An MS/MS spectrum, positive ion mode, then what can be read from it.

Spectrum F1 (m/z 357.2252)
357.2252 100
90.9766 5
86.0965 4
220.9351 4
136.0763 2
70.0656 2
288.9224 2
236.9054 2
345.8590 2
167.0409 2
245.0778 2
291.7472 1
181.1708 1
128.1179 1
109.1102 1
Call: Fragments with one fitting formula: 136.0763 C8H10NO+, 86.0965 C5H12N+, 70.0656 C4H8N+. Possible markers: 136.0763 (tyrosine immonium), 86.0965 (leucine or isoleucine immonium), 70.0656 (proline immonium). Eluted at 165 s.

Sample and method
Organism: Homo sapiens
Instrument: Q Exactive
Study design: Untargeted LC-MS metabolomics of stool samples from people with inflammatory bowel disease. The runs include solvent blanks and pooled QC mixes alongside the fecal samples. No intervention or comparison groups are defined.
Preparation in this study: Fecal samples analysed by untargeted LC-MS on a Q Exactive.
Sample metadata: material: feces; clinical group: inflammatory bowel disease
Title: IBD Stool Samples Metabolomics
Keywords: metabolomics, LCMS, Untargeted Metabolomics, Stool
